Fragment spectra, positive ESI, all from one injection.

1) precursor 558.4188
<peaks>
117.0905; 10000 C6H13O2+
59.0495; 5488 C3H7O+
175.1322; 2615 C9H19O3+
115.0750; 1854 C6H11O2+
338.1872; 1282
233.1737; 953 C12H25O4+
59.0465; 796
99.0798; 571 C6H11O+
101.0953; 565 C6H13O+
157.1208; 522 C9H17O2+
57.0339; 478 C3H5O+
135.1008; 378
</peaks>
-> Likely PPG (9), CC(O)COC(C)COC(C)COC(C)COC(C)COC(C)COC(C)COC(C)COC(C)CO (C27H56O10, [M+NH4]+). Likely class: Organooxygen compounds. Observed at 474 s.
Ranked candidates for C27H56O10 [M+NH4]+: PPG (9), CC(O)COC(C)COC(C)COC(C)COC(C)COC(C)COC(C)COC(C)COC(C)CO, p=70% | something else, p=30%

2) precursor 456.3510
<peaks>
73.0643; 10000 C4H9O+
131.1061; 5522 C7H15O2+
103.0747; 5342 C5H11O2+
59.0487; 2959 C3H7O+
383.2025; 1797
117.0907; 1747 C6H13O2+
87.0799; 1703 C5H11O+
89.0589; 1616 C4H9O2+
147.1007; 1517 C7H15O3+
384.2048; 1426
161.1169; 1318 C8H17O3+
101.0955; 1300 C6H13O+
145.1211; 1171 C8H17O2+
189.1467; 804 C10H21O3+
420.2612; 696
205.1425; 567 C10H21O4+
101.0585; 499 C5H9O2+
159.1360; 443
115.0737; 363
149.0948; 353
</peaks>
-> Best ion formula, uncertain: C22H50NO8+. Observed at 475 s.

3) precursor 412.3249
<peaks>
103.0747; 10000 C5H11O2+
59.0493; 5378 C3H7O+
412.3201; 4079 precursor
87.0799; 3732 C5H11O+
161.1167; 3475 C8H17O3+
145.1221; 2709 C8H17O2+
394.2749; 2191
219.1567; 1432
117.0900; 1343 C6H13O2+
101.0590; 1109 C5H9O2+
101.0952; 973 C6H13O+
115.0742; 899 C6H11O2+
337.2487; 899
109.0998; 856 C8H13+
151.0731; 758
407.9908; 715
97.0638; 625 C6H9O+
137.0582; 589 C8H9O2+
387.8055; 489
135.1143; 473
159.1368; 463 C9H19O2+
199.1102; 462
140.9539; 446
217.1811; 430
149.0951; 422 C10H13O+
95.0844; 420 C7H11+
57.9232; 419
127.0734; 399
</peaks>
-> Likely formula C20H42O7 ([M+NH4]+, ion C20H46NO7+). Likely class: Organooxygen compounds. A better scan would help confirm this. Observed at 475 s.
Ranked candidates for C20H42O7 [M+NH4]+: CCOCC(C)OCC(C)OCC(C)OCC(C)OCC(C)OCC(C)O, p=34% | CCOC(C)COC(C)COC(C)COC(C)COC(C)COC(C)CO, p=20% | something else, p=46%

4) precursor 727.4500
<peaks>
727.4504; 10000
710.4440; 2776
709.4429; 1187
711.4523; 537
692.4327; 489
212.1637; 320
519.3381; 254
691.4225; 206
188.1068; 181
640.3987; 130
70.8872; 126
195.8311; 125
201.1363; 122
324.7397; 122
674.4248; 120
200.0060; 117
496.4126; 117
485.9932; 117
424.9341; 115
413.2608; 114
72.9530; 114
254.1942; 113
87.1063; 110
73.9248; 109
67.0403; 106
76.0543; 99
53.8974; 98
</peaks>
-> Best ion formula, uncertain: C41H63N2O9+. A better scan would help confirm this. Observed at 477 s.

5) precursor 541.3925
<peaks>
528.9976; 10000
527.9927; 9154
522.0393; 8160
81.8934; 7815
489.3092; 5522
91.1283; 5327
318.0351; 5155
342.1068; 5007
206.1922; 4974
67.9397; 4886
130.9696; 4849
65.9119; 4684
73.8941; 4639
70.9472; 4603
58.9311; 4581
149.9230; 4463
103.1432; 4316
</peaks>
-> Best ion formula, uncertain: C27H57O10+. A better scan would help confirm this. Observed at 479 s.

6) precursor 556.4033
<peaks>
117.0904; 10000 C6H13O2+
59.0495; 5947 C3H7O+
115.0747; 5439 C6H11O2+
175.1321; 2493 C9H19O3+
59.0465; 923
97.0644; 695 C6H9O+
101.0953; 642 C6H13O+
233.1732; 573 C12H25O4+
99.0798; 417 C6H11O+
101.0590; 368
57.0339; 357
135.1008; 341
173.1154; 317
</peaks>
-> Likely formula C27H54O10 ([M+NH4]+, ion C27H58NO10+). Likely class: Organooxygen compounds. Observed at 480 s.

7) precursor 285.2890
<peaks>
240.2312; 10000 C15H30NO+ (loss of C2H7N)
285.2888; 9058 precursor
241.2346; 1153
</peaks>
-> [M+H]+ of C17H36N2O; a weak lead is N-[3-(Dimethylamino)propyl]dodecanamide, CCCCCCCCCCCC(=O)NCCCN(C)C or something close to it. Observed at 482 s.
Ranked candidates for C17H36N2O [M+H]+: N-[3-(Dimethylamino)propyl]dodecanamide, CCCCCCCCCCCC(=O)NCCCN(C)C, p=47% | N-[2-(dimethylamino)ethyl]tridecanamide, CCCCCCCCCCCCC(=O)NCCN(C)C, p=9% | N-[3-(ethylamino)propyl]dodecanamide, CCCCCCCCCCCC(=O)NCCCNCC, p=4% | something else, p=40%

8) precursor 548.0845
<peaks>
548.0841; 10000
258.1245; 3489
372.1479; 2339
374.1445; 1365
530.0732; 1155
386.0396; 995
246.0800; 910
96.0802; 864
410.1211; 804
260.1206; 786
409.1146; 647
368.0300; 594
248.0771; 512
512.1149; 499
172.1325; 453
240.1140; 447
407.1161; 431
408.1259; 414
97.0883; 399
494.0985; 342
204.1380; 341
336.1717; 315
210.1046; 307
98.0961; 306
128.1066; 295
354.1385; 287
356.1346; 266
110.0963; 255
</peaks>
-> Mass differences fit H2O to 530.0732. By mass alone: 172.1325 C9H18NO2+, 128.1066 C7H14NO+, 110.0963 C7H12N+, 98.0961 C6H12N+, 96.0802 C6H10N+. Observed at 487 s.

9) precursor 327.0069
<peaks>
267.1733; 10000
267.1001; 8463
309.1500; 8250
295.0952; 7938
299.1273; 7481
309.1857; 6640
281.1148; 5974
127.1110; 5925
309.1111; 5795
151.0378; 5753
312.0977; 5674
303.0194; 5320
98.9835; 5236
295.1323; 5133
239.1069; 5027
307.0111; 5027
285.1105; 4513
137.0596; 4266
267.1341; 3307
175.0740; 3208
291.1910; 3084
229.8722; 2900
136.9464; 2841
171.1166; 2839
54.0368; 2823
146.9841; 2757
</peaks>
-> Best ion formula, uncertain: C9H19Cl3O4P+. A better scan would help confirm this. Observed at 489 s.

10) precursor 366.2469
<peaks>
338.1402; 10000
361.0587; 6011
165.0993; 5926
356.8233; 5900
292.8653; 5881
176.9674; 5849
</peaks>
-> Composition C17H36NO7+; not identified further. A better scan would help confirm this. Observed at 490 s.

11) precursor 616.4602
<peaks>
117.0904; 10000 C6H13O2+
59.0487; 8066 C3H7O+
175.1323; 2822 C9H19O3+
115.0749; 1569 C6H11O2+
233.1739; 858 C12H25O4+
101.0955; 733 C6H13O+
99.0799; 655 C6H11O+
57.0331; 578 C3H5O+
131.0695; 538 C6H11O3+
87.0433; 523 C4H7O2+
133.0854; 352
</peaks>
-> Likely PPG (10), CC(O)COC(C)COC(C)COC(C)COC(C)COC(C)COC(C)COC(C)COC(C)COC(C)CO (C30H62O11, [M+NH4]+). Likely class: Organooxygen compounds. Observed at 494 s.
Ranked candidates for C30H62O11 [M+NH4]+: PPG (10), CC(O)COC(C)COC(C)COC(C)COC(C)COC(C)COC(C)COC(C)COC(C)COC(C)CO, p=80% | CC(O)COC(C)COC(C)COC(C)COC(C)COCC(C)OCC(C)OCC(C)OCC(C)OCC(C)O, p=6% | something else, p=14%

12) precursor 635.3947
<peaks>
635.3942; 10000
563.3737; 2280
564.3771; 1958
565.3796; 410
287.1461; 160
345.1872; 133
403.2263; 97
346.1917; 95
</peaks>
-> Best ion formula, uncertain: C30H60NaO12+. Another ion of the same compound would help confirm this. Observed at 497 s.

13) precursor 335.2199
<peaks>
335.2182; 10000 precursor
261.1100; 340
95.0851; 258 C7H11+
317.2099; 249 C20H29O3+ (loss of H2O)
317.1160; 248
201.1630; 202 C15H21+
307.1358; 200
317.2456; 190
299.1995; 173 C20H27O2+ (loss of 2 H2O)
145.1005; 167 C11H13+
317.1523; 163
109.1007; 146 C8H13+
135.1159; 144 C10H15+
307.0966; 144
257.1160; 144
133.1004; 130 C10H13+
289.2143; 128 C19H29O2+ (loss of CH2O2)
191.1417; 127 C13H19O+
119.0848; 123 C9H11+
320.1047; 120
149.0953; 118 C10H13O+
293.1175; 117
330.0082; 116
147.1157; 114 C11H15+
271.2040; 112 C19H27O+ (loss of CH2O2 + H2O)
161.1317; 110 C12H17+
139.1116; 108 C9H15O+
125.0952; 108 C8H13O+
</peaks>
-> Composition C20H31O4+; not identified further. Observed at 502 s.

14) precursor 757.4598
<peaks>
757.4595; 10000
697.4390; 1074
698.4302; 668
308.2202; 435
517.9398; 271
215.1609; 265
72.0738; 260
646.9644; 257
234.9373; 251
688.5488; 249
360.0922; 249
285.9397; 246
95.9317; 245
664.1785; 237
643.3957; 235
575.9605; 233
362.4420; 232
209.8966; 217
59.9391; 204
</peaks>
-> Best ion formula, uncertain: C42H65N2O10+. A better scan would help confirm this. Observed at 509 s.

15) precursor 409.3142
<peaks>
59.0495; 10000 C3H7O+
117.0905; 6357 C6H13O2+
409.3171; 3777 precursor
109.1006; 2876 C8H13+
101.0954; 2047 C6H13O+
121.1007; 1932 C9H13+
391.2619; 1857
197.1638; 1710
391.2173; 1581
59.0465; 1509
95.0849; 1488 C7H11+
135.1159; 1379 C10H15+
133.1006; 1251 C10H13+
147.1160; 1155 C11H15+
81.0696; 1113 C6H9+
175.1320; 1058 C9H19O3+
139.1113; 1051 C9H15O+
123.1161; 993 C9H15+
107.0851; 960 C8H11+
183.1166; 900 C14H15+
93.0695; 892 C7H9+
145.0999; 873 C11H13+
159.1158; 861 C12H15+
99.0800; 854 C6H11O+
149.1319; 838 C11H17+
105.0692; 826 C8H9+
349.1406; 804
405.1491; 800
</peaks>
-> Likely formula C21H44O7 ([M+H]+, ion C21H45O7+). A better scan would help confirm this. Observed at 514 s.
Ranked candidates for C21H44O7 [M+H]+: CC(O)COC(C)COC(C)COC(C)COC(C)COC(C)COC(C)C (in silico), p=7% | CC(C)OC(C)COC(C)COC(C)COC(C)COC(C)COC(C)CO, p=3% | something else, p=90%

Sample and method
Source given for the study: environmental samples
Mass spectrometer: LTQ Orbitrap Elite
Sample: material: sea spray aerosol on filter
Title: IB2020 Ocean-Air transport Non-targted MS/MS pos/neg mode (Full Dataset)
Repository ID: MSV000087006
